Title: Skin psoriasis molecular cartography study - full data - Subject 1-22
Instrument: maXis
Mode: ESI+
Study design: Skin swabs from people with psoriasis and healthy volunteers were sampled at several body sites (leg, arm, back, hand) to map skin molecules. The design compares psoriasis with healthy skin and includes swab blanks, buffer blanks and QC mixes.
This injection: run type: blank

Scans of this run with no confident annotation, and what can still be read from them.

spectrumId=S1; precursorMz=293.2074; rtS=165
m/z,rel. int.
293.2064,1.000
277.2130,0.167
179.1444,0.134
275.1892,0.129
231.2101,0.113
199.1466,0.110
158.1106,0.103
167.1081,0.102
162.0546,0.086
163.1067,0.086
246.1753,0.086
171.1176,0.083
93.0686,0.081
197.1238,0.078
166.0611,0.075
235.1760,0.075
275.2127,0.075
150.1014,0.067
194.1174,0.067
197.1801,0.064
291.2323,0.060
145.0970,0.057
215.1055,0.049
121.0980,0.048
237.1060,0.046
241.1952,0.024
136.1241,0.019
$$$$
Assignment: Composition C16H30NaO3+; not identified further. Another ion of the same compound would help confirm this.

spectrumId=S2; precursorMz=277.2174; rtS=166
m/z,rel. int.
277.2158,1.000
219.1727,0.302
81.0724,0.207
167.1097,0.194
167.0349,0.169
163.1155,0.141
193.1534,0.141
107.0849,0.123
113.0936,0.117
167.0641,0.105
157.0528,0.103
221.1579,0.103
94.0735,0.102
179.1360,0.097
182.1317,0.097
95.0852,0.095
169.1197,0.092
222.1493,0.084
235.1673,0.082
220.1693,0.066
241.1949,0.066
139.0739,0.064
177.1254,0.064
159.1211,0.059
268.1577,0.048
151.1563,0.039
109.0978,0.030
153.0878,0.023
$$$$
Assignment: Tentative composition C18H29O2+.

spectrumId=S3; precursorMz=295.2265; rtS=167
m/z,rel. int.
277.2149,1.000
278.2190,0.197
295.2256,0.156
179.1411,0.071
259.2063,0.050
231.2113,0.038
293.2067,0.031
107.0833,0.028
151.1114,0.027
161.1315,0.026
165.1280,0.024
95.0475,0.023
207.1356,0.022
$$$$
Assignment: Probably FA 18:3;O, C18H30O3, as [M+H]+. Confidence 0.73.
Peaks:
- 295.2256 = C18H31O3+ precursor
- 277.2149 = C18H29O2+
- 259.2063 = C18H27O+

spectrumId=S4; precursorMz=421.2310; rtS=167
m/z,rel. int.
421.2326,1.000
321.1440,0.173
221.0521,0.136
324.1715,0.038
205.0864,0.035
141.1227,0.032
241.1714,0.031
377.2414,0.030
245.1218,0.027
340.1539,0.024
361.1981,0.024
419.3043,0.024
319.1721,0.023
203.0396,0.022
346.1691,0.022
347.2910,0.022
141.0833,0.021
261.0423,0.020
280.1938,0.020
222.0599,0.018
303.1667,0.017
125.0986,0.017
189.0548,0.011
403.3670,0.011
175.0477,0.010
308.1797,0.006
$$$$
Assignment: [M+Na]+ of C18H39O7P; best candidate, uncertain: Tri(butoxyethyl)phosphate, CCCCOCCOP(=O)(OCCOCCCC)OCCOCCCC.

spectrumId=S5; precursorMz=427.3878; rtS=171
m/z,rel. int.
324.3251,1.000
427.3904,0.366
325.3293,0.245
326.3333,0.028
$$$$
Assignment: [M+H]+ of C25H50N2O3; a weak lead is carboxymethyl-dimethyl-[3-(octadecanoylamino)propyl]azanium, CCCCCCCCCCCCCCCCCC(=O)NCCC[N+](C)(C)CC(=O)[O-] or something close to it. Confidence 0.69.
Peaks:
- 427.3904 = C25H51N2O3+ precursor
- 324.3251 = C21H42NO+
Possible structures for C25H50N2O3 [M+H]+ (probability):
- 0.69 carboxymethyl-dimethyl-[3-(octadecanoylamino)propyl]azanium, CCCCCCCCCCCCCCCCCC(=O)NCCC[N+](C)(C)CC(=O)[O-]
- 0.06 CC(C)CCCCCCCCCCCCCCC(=O)NCCC[N+](C)(C)CC(=O)[O-]
- 0.25 not listed

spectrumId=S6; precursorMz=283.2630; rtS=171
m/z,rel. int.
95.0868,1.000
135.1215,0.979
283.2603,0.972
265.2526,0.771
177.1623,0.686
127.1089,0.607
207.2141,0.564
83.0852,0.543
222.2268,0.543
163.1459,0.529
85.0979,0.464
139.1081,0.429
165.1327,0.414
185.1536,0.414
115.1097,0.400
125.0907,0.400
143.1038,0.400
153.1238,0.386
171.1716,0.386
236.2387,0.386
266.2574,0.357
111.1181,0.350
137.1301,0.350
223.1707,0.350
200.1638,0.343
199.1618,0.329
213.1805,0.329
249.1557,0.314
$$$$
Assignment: Composition C18H35O2+; not identified further. Some main peaks are unassigned, so the spectrum may be mixed.

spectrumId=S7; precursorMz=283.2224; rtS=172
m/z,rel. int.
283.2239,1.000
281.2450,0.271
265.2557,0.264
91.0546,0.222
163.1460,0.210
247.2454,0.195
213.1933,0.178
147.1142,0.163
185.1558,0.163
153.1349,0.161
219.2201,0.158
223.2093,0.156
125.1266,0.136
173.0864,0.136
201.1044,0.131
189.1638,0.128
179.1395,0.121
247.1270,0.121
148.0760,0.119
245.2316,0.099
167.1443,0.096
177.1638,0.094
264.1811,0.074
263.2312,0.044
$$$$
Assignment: Mass differences fit HCl to 247.2454.

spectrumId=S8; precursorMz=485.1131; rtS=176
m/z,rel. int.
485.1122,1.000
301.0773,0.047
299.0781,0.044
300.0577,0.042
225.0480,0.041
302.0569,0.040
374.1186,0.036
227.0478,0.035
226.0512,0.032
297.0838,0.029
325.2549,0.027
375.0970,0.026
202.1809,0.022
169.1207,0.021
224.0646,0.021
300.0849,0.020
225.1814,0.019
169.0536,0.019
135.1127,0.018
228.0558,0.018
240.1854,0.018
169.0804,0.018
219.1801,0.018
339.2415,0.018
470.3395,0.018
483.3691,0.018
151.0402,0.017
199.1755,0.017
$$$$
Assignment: Tentative composition C23H21F3N2NaO3S+. Another ion of the same compound would help confirm this. Confidence 0.55.
Peaks:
- 485.1122 = C23H21F3N2NaO3S+ precursor
- 224.0646 = C10H10F3NNa+
- 169.0536 = C6H8F2N2Na+
- 135.1127 = C5H15N2O2+

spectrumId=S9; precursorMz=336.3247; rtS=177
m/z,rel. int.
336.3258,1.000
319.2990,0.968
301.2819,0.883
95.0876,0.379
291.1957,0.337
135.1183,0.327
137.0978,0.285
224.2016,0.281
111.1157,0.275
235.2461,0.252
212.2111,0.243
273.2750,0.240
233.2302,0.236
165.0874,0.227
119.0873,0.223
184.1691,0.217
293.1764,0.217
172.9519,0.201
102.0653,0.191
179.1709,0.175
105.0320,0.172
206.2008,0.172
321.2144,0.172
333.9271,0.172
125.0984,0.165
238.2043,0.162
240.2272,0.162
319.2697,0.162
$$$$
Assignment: Tentative composition C22H42NO+. Some main peaks are unassigned, so the spectrum may be mixed.

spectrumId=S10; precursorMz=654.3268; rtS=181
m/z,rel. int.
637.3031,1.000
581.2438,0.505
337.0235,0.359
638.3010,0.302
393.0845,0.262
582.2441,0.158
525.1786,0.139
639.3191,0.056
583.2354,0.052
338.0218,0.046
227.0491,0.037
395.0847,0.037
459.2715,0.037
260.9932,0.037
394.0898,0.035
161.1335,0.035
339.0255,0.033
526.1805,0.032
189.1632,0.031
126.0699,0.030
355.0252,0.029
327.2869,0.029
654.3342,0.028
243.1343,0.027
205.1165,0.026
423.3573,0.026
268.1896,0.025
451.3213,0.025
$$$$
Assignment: Mass differences fit NH3 to 637.3031.

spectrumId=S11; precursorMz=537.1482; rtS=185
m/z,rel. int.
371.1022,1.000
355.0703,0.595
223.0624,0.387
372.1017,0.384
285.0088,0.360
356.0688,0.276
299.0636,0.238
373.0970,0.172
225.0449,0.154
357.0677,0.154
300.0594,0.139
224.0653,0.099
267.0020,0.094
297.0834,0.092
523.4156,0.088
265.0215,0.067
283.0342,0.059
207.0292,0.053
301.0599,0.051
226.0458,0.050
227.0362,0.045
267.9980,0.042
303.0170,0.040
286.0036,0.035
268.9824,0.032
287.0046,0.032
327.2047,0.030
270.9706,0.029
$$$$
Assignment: Likely siloxane background ion. Confidence 0.95.

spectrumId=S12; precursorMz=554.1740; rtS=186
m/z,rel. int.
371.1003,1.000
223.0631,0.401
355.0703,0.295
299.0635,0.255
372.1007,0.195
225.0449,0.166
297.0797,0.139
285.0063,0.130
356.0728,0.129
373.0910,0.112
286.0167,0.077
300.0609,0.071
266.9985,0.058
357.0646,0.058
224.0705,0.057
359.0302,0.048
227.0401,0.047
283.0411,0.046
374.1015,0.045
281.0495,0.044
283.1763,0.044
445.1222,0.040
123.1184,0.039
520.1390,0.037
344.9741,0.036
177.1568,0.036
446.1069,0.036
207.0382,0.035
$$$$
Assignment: Likely siloxane background ion. Confidence 0.95.

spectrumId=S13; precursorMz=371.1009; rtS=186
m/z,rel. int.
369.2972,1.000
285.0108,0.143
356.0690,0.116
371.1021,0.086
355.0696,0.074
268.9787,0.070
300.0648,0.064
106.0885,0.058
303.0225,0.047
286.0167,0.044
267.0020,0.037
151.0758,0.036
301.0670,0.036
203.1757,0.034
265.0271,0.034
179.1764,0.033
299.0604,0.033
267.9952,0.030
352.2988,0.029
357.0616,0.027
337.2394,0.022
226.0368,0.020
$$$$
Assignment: Likely siloxane background ion. A better scan would help confirm this. Confidence 0.93.

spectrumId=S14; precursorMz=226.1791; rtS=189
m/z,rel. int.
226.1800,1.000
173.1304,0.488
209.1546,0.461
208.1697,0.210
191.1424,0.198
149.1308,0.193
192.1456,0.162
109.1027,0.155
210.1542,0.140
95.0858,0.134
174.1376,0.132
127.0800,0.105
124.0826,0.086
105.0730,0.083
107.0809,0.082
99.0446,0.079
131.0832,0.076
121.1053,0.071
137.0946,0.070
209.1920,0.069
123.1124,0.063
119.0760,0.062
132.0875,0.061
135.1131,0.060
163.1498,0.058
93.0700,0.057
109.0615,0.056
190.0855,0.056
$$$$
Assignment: Tentative composition C13H24NO2+.

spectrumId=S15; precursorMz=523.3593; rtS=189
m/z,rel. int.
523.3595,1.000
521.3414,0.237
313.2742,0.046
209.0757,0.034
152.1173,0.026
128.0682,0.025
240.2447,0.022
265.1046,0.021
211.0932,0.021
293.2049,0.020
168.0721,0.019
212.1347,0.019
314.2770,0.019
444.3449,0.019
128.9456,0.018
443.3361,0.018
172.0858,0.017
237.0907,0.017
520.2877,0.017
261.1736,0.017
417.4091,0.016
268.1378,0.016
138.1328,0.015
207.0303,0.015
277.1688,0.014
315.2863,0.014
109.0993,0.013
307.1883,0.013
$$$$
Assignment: Tentative composition C28H52NaO7+. Another ion of the same compound would help confirm this.

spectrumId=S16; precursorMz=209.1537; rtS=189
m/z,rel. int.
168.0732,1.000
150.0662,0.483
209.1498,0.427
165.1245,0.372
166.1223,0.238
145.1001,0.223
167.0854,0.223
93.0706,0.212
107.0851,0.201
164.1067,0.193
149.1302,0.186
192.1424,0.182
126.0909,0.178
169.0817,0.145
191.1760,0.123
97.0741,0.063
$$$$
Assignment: Tentative composition C13H21O2+. A better scan would help confirm this. Some main peaks are unassigned, so the spectrum may be mixed.

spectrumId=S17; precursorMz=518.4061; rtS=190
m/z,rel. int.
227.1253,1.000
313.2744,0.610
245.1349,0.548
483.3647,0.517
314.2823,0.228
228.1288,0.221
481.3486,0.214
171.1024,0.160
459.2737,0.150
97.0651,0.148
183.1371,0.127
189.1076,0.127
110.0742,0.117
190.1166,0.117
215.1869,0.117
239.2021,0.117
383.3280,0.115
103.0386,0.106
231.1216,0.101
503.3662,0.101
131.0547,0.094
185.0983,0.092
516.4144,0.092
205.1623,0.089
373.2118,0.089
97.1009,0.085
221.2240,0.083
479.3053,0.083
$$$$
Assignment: Tentative composition C28H56NO7+.

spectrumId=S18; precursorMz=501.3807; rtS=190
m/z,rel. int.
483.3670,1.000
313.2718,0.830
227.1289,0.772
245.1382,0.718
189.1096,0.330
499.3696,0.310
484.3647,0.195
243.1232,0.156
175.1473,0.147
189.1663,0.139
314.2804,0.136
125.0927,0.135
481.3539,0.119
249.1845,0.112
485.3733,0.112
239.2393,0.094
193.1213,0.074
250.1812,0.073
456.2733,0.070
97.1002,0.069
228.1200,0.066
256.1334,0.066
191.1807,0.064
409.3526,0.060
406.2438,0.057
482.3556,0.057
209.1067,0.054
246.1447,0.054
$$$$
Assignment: Tentative composition C28H53O7+.
Peaks:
- 483.3670 = C28H51O6+
- 313.2718 = C19H37O3+
- 249.1845 = C16H25O2+
- 245.1382 = C12H21O5+
- 243.1232 = C12H19O5+
- 227.1289 = C12H19O4+
- 193.1213 = C12H17O2+
- 191.1807 = C14H23+
- 175.1473 = C13H19+
- 97.1002 = C7H13+

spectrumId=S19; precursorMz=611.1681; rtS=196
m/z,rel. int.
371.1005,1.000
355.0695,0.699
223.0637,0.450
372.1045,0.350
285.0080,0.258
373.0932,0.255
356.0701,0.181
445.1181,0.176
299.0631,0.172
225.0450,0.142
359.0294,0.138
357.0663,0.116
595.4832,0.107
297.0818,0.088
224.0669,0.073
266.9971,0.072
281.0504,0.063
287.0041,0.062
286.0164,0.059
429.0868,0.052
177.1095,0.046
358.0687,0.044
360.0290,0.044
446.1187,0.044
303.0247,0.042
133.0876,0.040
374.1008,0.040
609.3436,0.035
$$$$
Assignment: Likely siloxane background ion. Confidence 0.95.
